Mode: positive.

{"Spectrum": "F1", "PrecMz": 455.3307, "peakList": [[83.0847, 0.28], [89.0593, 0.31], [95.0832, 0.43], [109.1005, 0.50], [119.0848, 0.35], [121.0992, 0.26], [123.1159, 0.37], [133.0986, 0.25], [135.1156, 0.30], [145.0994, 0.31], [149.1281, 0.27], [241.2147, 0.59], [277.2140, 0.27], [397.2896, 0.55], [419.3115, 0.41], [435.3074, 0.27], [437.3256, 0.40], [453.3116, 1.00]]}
Mass differences fit 2 H2O to 419.3115. By mass alone: 149.1281 C6H17N2O2+, 89.0593 C4H9O2+, 83.0847 C6H11+. Often a marker: 89.0593 (polyethylene glycol unit); isomers are possible. tR 413 s.

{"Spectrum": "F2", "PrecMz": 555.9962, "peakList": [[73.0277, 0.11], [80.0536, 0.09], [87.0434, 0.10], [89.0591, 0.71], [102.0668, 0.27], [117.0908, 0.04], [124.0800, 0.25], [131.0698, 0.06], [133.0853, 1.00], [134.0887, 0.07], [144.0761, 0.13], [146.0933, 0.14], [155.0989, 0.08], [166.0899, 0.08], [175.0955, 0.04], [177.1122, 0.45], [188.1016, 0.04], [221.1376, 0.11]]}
By mass alone: 144.0761 C5H10N3O2+, 89.0591 C4H9O2+, 87.0434 C4H7O2+, 73.0277 C3H5O2+. Often a marker: 89.0591 (polyethylene glycol unit); isomers are possible. tR 262 s.

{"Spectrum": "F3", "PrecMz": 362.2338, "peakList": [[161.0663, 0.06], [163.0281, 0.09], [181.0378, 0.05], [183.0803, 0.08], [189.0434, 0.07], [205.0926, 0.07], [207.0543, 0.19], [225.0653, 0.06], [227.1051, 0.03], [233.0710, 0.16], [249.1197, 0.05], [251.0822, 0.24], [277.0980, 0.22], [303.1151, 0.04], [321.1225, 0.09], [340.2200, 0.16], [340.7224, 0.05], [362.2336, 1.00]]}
Not annotated. tR 448 s.

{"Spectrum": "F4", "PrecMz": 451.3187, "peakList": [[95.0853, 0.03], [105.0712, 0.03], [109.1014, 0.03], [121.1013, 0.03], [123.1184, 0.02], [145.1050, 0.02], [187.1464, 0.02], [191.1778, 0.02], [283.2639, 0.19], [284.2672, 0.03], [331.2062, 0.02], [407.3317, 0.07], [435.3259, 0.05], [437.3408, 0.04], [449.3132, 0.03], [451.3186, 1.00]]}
Tentative composition C30H43O3+. This scan alone may not settle the call. Confidence 0.65. tR 506 s.
Peaks:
- 407.3317: C29H43O+ (loss of CO2)
- 283.2639: C18H35O2+ (loss of C12H8O)
- 123.1184: C9H15+
- 121.1013: C9H13+
- 109.1014: C8H13+
- 105.0712: C8H9+
- 95.0853: C7H11+

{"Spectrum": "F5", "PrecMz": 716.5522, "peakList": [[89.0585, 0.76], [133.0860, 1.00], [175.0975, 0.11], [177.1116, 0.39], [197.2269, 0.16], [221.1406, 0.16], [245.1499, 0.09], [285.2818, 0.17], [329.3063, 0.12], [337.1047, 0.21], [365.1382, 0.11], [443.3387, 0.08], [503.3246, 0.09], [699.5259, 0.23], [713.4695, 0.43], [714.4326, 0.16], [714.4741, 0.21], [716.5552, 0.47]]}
Tentative composition C36H78NO12+. This scan alone may not settle the call. Confidence 0.68. tR 482 s.
Structure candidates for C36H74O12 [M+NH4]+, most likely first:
- CCCCCCCCCCCCCCOCCOCCOCCOCCOCCOCCOCCOCCOCCOCCOCCO (0.18)
- something else (0.82)
Peaks:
- 716.5552: C36H78NO12+ (precursor)
- 699.5259: C36H75O12+ (loss of NH3)
- 329.3063: C20H41O3+
- 285.2818: C18H37O2+
- 221.1406: C10H21O5+
- 197.2269: C14H29+
- 177.1116: C8H17O4+
- 175.0975: C8H15O4+
- 133.0860: C6H13O3+

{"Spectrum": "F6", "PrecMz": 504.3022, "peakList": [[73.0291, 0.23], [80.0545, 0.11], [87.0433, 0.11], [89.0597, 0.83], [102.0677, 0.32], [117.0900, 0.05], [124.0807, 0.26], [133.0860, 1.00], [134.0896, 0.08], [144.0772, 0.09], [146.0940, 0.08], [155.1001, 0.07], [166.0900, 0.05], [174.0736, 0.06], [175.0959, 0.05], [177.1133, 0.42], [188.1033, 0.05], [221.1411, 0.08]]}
By mass alone: 89.0597 C4H9O2+, 87.0433 C4H7O2+, 73.0291 C3H5O2+. Often a marker: 89.0597 (polyethylene glycol unit); isomers are possible. tR 257 s.

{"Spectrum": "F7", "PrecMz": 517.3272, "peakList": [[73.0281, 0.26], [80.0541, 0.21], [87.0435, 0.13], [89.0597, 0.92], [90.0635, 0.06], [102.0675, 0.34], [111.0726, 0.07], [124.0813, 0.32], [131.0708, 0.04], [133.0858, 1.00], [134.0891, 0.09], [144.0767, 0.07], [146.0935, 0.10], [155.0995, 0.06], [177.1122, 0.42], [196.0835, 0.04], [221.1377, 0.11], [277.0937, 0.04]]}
By mass alone: 89.0597 C4H9O2+, 87.0435 C4H7O2+, 73.0281 C3H5O2+. Often a marker: 89.0597 (polyethylene glycol unit); isomers are possible. tR 259 s.

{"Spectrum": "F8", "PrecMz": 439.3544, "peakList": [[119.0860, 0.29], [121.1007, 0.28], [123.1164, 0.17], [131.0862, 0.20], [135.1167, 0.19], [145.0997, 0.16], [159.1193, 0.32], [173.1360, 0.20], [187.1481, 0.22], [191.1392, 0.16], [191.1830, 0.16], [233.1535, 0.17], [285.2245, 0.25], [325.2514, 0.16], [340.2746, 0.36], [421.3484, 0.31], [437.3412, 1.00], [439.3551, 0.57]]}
By mass alone: 131.0862 C10H11+, 119.0860 C9H11+. tR 526 s.

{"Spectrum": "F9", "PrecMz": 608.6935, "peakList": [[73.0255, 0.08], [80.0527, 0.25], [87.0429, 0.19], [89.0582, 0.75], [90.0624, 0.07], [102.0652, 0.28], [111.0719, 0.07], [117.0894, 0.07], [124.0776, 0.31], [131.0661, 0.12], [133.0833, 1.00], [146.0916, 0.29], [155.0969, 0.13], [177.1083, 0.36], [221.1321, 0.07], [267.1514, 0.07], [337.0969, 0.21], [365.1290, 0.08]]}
By mass alone: 146.0916 C5H12N3O2+, 124.0776 C7H10NO+, 102.0652 C3H8N3O+, 87.0429 C4H7O2+. tR 268 s.

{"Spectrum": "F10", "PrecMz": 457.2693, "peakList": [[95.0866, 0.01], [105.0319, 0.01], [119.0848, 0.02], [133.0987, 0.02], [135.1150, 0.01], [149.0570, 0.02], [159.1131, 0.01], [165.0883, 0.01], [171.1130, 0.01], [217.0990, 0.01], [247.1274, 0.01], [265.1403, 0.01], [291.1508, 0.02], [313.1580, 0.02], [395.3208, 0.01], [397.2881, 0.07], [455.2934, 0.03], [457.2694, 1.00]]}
By mass alone: 95.0866 C7H11+. tR 400 s.

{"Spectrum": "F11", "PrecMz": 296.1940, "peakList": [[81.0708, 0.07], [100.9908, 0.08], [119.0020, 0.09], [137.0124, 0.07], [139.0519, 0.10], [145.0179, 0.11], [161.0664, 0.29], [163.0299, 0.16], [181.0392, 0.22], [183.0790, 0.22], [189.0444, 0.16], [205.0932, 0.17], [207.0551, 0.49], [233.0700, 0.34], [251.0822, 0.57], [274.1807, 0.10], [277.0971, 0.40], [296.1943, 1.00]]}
By mass alone: 81.0708 C6H9+. tR 449 s.

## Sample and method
Species: Homo sapiens
Acquired on: maXis
Preparation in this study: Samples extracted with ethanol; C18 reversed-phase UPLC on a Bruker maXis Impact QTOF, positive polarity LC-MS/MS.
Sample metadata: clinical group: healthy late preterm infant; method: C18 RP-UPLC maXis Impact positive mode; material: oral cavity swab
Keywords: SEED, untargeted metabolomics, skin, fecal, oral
